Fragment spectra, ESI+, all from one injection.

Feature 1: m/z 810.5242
VS, above 50% of base peak: 236.029 [C5H12NNaO6P+]. M, 4-15%: 120.968 [C2H2O4P+],138.055 [C7H8NO2+],151.143,218.013,237.032,575.499,597.470,636.435,696.464,810.515.
Call: Ion formula probably C42H78NNaO10P+. (p = 0.75). Elutes at 10.2 min.

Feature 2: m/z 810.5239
VS, above 50% of base peak: 236.030 [C5H12NNaO6P+]. M, 4-15%: 120.965,138.054 [C7H8NO2+],218.015,237.034,336.145,575.500,597.493,601.524 [C39H69O4+],695.476,696.457,810.519 [C42H78NNaO10P+ precursor].
Call: Ion C42H78NNaO10P+, likely [M+Na]+ of C42H78NO10P; structure open. (p = 0.85). Elutes at 10.1 min.
Structure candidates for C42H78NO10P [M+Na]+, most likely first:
0.42 CCCCCC=CCC=CCCCCCCCC(=O)OC(COC(=O)CCCCCCCCCCCCCCC)COP(=O)(O)OCCNC(C)C(=O)O
0.04 CCCCCC=CCC=CCCCCCCCC(=O)OC(COC(=O)CCCCCCCCCCCCCCC)COP(=O)(O)OCCNCCC(=O)O (in silico)
0.54 not listed

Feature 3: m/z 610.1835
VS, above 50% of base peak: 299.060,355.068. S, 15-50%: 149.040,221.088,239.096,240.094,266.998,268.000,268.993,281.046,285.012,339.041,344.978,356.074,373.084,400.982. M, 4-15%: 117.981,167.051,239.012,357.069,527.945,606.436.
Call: Likely siloxane background ion. This scan alone may not settle the call. (p = 0.93). Elutes at 10.2 min.

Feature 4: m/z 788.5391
VS, above 50% of base peak: 575.508,576.504. S, 15-50%: 124.086,184.070,723.301. M, 4-15%: 111.117 [C8H15+],121.099,136.070,147.114,161.128,327.090,336.126 [C20H18NO4+],347.959,439.213 [C19H36O9P+],449.304 [C23H46O6P+],485.340 [C27H50O5P+],523.058,559.533,577.497,600.969,786.054,786.574.
Call: A weak lead: PS 36:2, C42H78NO10P, [M+H]+. (p = 0.58). Elutes at 10.5 min.

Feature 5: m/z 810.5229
VS, above 50% of base peak: 236.028 [C5H12NNaO6P+]. S, 15-50%: 575.500. M, 4-15%: 95.084,109.100 [C8H13+],121.076,172.028,270.005,272.982,439.215,507.003,519.106,545.343,576.493,597.487,598.493,626.955,683.948,695.486,740.074,753.675,785.478,808.027.
Call: Ion C42H78NNaO10P+, likely [M+Na]+ of C42H78NO10P; structure open. This scan alone may not settle the call. (p = 0.79). Elutes at 10.7 min.
Structure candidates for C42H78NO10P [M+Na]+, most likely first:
0.30 CCCCCC=CCC=CCCCCCCCC(=O)OC(COC(=O)CCCCCCCCCCCCCCC)COP(=O)(O)OCCNC(C)C(=O)O
0.70 not listed

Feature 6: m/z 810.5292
VS, above 50% of base peak: 236.032. M, 4-15%: 138.053 [C5H9NNaO2+],176.012,193.108 [C8H17O5+],218.018 [C5H10NNaO5P+],221.227 [C16H29+],237.030,313.270,435.007,438.914,497.908,518.153,575.490,592.062,597.484,675.994,695.445,696.473,740.984,744.491,758.819,793.021.
Call: Ion formula probably C42H78NNaO10P+. This scan alone may not settle the call. (p = 0.69). Elutes at 10.7 min.
Structure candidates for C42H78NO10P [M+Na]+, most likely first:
0.27 CCCCCC=CCC=CCCCCCCCC(=O)OC(COC(=O)CCCCCCCCCCCCCCC)COP(=O)(O)OCCNC(C)C(=O)O
0.03 CCCCCC=CCC=CCCCCCCCC(=O)OC(COC(=O)CCCCCCCCCCCCCCC)COP(=O)(O)OCCNCCC(=O)O (in silico)
0.70 not listed

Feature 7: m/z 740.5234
VS, above 50% of base peak: 599.496. S, 15-50%: 99.082 [C6H11O+],117.959,149.129,600.503. M, 4-15%: 151.150,161.131,175.092,186.090,196.973,221.217,245.191 [C17H25O+],294.127,296.175,306.289,337.269,426.328,480.366,736.529,737.438,737.487,738.663.
Call: Ion C41H75NO8P+, likely [M+H]+ of C41H74NO8P; structure open. (p = 0.75). Elutes at 10.2 min.

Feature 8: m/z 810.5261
VS, above 50% of base peak: 236.030 [C5H12NNaO6P+]. M, 4-15%: 121.100,138.050,184.072,237.032,238.039,575.511,576.519 [C33H70NO6+],597.486,695.469,810.519 [C42H78NNaO10P+ precursor].
Call: Ion C42H78NNaO10P+, likely [M+Na]+ of C42H78NO10P; structure open. (p = 0.87). Elutes at 10.2 min.
Structure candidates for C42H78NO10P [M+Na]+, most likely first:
0.46 CCCCCC=CCC=CCCCCCCCC(=O)OC(COC(=O)CCCCCCCCCCCCCCC)COP(=O)(O)OCCNC(C)C(=O)O
0.54 not listed

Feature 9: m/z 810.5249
VS, above 50% of base peak: 236.029 [C5H12NNaO6P+]. S, 15-50%: 237.035. M, 4-15%: 138.052 [C5H9NNaO2+],218.016,575.518,597.483,695.452,810.522 [C42H78NNaO10P+ precursor].
Call: Ion formula probably C42H78NNaO10P+. Class: Glycerophospholipids. (p = 0.69). Elutes at 10.1 min.

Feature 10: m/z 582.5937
VS, above 50% of base peak: 282.279 [C18H36NO+]. S, 15-50%: 283.282,299.307 [C18H39N2O+]. M, 4-15%: 135.974,167.104,175.017,266.979,270.048,277.179,281.257 [C17H33N2O+],281.296 [C18H37N2+],281.983,300.308,537.530.
Call: Tentatively N-[2-(hexadecanoylamino)ethyl]octadecanamide, CCCCCCCCCCCCCCCCCC(=O)NCCNC(=O)CCCCCCCCCCCCCCC or a related isomer (C36H72N2O2, [M+NH4]+). This scan alone may not settle the call. (p = 0.67). Elutes at 10.5 min.
Structure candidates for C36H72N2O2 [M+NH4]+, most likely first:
0.67 N-[2-(hexadecanoylamino)ethyl]octadecanamide, CCCCCCCCCCCCCCCCCC(=O)NCCNC(=O)CCCCCCCCCCCCCCC
0.33 not listed

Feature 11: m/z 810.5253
VS, above 50% of base peak: 236.030 [C5H12NNaO6P+]. S, 15-50%: 336.146 [C17H22NO6+],597.486,639.495,640.503,695.461. M, 4-15%: 116.075,120.965,138.056,234.006,237.033,244.128,330.140,381.153,424.283,554.410,575.488 [C33H67O7+],598.504,640.458,696.437,810.523 [C42H78NNaO10P+ precursor].
Call: Ion formula probably C42H78NNaO10P+. (p = 0.69). Elutes at 10.1 min.

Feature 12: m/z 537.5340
VS, above 50% of base peak: 282.279 [C18H36NO+]. S, 15-50%: 283.285,299.303. M, 4-15%: 281.294 [C18H37N2+].
Call: Ion C34H69N2O2+, likely [M+H]+ of C34H68N2O2; structure open. This scan alone may not settle the call. (p = 0.93). Elutes at 10.5 min.
Structure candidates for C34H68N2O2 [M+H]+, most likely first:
0.45 N-[2-(hexadecanoylamino)ethyl]hexadecanamide, CCCCCCCCCCCCCCCC(=O)NCCNC(=O)CCCCCCCCCCCCCCC
0.55 not listed

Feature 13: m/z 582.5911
VS, above 50% of base peak: 282.279 [C18H36NO+]. S, 15-50%: 281.296 [C18H37N2+],283.281,299.305 [C18H39N2O+]. M, 4-15%: 221.080,255.244 [C15H31N2O+],283.881,284.281,310.311 [C20H40NO+],537.301,537.529,538.536,558.018.
Call: Tentatively N-[2-(hexadecanoylamino)ethyl]octadecanamide, CCCCCCCCCCCCCCCCCC(=O)NCCNC(=O)CCCCCCCCCCCCCCC or a related isomer (C36H72N2O2, [M+NH4]+). (p = 0.69). Elutes at 10.5 min.
Structure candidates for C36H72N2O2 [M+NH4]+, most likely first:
0.69 N-[2-(hexadecanoylamino)ethyl]octadecanamide, CCCCCCCCCCCCCCCCCC(=O)NCCNC(=O)CCCCCCCCCCCCCCC
0.31 not listed

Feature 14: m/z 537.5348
VS, above 50% of base peak: 282.278 [C18H36NO+]. S, 15-50%: 281.297 [C18H37N2+],283.284. M, 4-15%: 254.245,299.311,300.310,310.307,336.799,408.775.
Call: Ion C34H69N2O2+, likely [M+H]+ of C34H68N2O2; structure open. This scan alone may not settle the call. (p = 0.93). Elutes at 10.4 min.
Structure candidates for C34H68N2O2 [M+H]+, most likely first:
0.45 N-[2-(hexadecanoylamino)ethyl]hexadecanamide, CCCCCCCCCCCCCCCC(=O)NCCNC(=O)CCCCCCCCCCCCCCC
0.55 not listed

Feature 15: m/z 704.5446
VS, above 50% of base peak: 286.141 [C14H22O6+•],322.160,434.288 [C25H40NO5+],704.541 [C42H74NO7+ precursor]. S, 15-50%: 190.122 [C12H16NO+],276.157,304.152,350.159 [C18H24NO6+],462.280,592.410. M, 4-15%: 226.121 [C12H18O4+•],244.132 [C15H18NO2+],245.113,263.122,287.140,351.165,416.281 [C25H38NO4+],435.286,463.293 [C26H41NO6+•],520.368,546.414 [C33H56NO5+],593.428.
Call: Ion formula probably C42H74NO7+. This scan alone may not settle the call. (p = 0.78). Elutes at 10.2 min.

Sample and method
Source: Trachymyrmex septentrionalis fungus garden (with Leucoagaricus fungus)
MS platform: maXis
Setting: Georgia (colony collection site)
Method: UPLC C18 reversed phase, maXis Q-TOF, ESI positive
Latitude and longitude as deposited: 33.08 N, 81.77 W
Material: fungus garden
Health: healthy
Extract: dichloromethane-methanol 2:1
Project: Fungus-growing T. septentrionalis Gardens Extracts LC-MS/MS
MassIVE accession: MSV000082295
